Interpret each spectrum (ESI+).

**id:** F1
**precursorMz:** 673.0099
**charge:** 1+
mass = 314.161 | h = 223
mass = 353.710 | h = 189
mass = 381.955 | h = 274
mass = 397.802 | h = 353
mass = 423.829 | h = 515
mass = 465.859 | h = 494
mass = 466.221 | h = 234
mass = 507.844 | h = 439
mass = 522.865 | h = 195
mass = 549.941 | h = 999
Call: Reads as inorganic or metal-containing ion. tR 31.8 min.

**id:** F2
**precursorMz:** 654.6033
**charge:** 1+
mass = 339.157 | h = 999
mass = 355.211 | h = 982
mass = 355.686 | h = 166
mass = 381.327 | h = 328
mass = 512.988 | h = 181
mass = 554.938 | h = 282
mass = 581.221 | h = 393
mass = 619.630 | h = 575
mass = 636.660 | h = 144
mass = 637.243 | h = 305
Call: Ion formula probably C40H80NO5+. tR 31.8 min.

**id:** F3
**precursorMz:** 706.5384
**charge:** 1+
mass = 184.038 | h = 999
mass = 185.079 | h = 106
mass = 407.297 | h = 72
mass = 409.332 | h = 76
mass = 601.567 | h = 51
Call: A weak lead: PC 30:0, C38H76NO8P, [M+H]+. A better scan would help confirm this. tR 31.9 min.
Annotated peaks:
- 184.038 C11H6NO2+

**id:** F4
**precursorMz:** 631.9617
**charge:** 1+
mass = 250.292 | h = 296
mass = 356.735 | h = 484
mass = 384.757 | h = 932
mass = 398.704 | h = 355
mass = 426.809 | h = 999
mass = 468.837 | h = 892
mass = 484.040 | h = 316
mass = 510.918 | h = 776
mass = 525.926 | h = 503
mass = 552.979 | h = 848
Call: Reads as inorganic or metal-containing ion. tR 31.8 min.

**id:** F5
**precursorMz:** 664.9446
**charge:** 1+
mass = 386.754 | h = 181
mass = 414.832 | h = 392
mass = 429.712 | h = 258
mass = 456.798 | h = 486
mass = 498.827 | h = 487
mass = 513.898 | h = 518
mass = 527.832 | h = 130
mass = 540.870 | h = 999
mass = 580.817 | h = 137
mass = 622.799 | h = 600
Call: Reads as inorganic or metal-containing ion. tR 31.8 min.

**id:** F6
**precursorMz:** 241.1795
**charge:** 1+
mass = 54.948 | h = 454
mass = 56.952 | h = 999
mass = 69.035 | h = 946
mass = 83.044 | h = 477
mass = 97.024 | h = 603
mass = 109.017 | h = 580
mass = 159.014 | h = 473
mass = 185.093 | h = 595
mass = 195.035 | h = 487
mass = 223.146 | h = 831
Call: No confident formula. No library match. tR 31.8 min.

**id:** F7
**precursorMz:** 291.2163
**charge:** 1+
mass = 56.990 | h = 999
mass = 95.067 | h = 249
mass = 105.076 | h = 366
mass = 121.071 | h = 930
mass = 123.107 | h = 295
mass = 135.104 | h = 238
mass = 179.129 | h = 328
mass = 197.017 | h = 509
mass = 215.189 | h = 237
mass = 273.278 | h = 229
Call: No confident formula. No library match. tR 31.8 min.

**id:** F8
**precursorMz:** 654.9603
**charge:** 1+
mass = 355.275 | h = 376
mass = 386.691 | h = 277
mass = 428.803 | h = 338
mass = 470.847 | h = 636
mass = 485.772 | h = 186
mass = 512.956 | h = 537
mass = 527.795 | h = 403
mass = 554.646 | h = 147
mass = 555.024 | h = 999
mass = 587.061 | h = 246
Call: Reads as inorganic or metal-containing ion. tR 31.8 min.

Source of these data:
Organism or sample type: Homo sapiens
Instrument: Orbitrap Eclipse
Sample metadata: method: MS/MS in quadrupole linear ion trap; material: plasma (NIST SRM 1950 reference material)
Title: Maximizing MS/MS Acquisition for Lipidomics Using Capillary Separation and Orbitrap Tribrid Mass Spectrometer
Tags: lipidomics, nanoLC, tribrid instrument
Repository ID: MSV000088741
